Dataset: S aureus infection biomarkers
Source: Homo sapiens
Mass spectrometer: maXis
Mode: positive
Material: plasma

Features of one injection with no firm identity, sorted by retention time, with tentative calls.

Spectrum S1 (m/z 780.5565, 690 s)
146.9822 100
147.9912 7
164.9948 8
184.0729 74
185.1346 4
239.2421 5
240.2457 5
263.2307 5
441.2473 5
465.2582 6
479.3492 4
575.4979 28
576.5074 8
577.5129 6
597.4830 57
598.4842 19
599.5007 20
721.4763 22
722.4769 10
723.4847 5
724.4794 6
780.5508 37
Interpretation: Tentatively the lipid PC 34:2 (C42H80NO8P, [M+Na]+). (p = 0.60).
Peaks: 780.5508 C42H80NNaO8P+ precursor | 721.4763 C39H71NaO8P+ (C3H9N lost) | 479.3492 C25H52O6P+ | 185.1346 C14H17+ | 146.9822 C2H5NaO4P+

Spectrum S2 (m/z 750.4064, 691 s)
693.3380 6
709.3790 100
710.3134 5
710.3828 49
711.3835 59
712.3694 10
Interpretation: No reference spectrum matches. Candidate ion formulas, none certain: C39H60NO13+ (score 0.12, explains 83%).

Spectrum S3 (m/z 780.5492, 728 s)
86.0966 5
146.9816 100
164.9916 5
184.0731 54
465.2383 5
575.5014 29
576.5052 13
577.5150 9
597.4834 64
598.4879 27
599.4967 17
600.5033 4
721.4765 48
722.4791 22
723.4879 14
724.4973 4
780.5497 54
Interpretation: Tentatively the lipid PC 34:2 (C42H80NO8P, [M+Na]+). This scan alone may not settle the call. (p = 0.55).
Peaks: 780.5497 C42H80NNaO8P+ precursor | 724.4973 C38H72NNaO8P+ (C4H8 lost) | 721.4765 C39H71NaO8P+ (C3H9N lost) | 465.2383 C23H39NaO6P+ | 164.9916 C2H7NaO5P+ | 146.9816 C2H5NaO4P+ | 86.0966 C5H12N+

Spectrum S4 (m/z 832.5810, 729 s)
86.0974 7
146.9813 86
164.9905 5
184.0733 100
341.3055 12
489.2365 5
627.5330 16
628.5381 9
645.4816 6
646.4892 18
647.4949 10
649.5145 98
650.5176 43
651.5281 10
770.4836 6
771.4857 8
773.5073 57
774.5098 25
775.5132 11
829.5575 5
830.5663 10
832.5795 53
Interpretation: Ion formula probably C46H84NNaO8P+. Likely class: Glycerophospholipids. (p = 0.61).
Peaks: 832.5795 C46H84NNaO8P+ precursor | 773.5073 C43H75NaO8P+ (C3H9N lost) | 628.5381 C35H76NNaO4P+ | 489.2365 C25H39NaO6P+ | 341.3055 C21H41O3+ | 146.9813 C2H5NaO4P+ | 86.0974 C5H12N+

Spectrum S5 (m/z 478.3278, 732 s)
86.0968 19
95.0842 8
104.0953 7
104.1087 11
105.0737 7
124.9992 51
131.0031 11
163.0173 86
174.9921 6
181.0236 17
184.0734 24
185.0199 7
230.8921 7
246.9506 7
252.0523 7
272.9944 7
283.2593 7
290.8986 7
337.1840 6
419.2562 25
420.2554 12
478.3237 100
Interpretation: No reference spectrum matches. No formula scored well. Precursor loses C3H9N to 419.2562. Fragments with one fitting formula: 104.1087 C5H14NO+, 86.0968 C5H12N+.

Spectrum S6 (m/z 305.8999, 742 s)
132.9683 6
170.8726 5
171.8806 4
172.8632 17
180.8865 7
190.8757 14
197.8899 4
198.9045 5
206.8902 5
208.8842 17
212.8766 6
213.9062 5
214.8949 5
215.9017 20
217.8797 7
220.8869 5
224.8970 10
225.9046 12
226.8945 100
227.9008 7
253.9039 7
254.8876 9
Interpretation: Likely inorganic or metal-containing ion. (p = 0.80)

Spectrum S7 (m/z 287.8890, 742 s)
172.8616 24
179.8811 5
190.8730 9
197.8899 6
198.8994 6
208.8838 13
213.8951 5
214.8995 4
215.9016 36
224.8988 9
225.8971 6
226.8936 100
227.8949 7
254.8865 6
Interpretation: Likely inorganic or metal-containing ion. (p = 0.80)

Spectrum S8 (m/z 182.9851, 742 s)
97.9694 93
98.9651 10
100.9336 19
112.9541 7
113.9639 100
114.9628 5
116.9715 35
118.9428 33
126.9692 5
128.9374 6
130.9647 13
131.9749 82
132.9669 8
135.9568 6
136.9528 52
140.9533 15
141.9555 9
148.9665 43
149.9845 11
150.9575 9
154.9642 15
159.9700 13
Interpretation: Likely inorganic or metal-containing ion. (p = 0.80)

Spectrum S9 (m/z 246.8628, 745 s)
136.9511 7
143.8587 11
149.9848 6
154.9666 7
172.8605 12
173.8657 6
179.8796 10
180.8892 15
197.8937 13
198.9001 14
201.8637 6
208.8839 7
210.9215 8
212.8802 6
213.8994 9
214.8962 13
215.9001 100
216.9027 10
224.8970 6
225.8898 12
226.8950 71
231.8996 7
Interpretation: Likely inorganic or metal-containing ion. (p = 0.80)
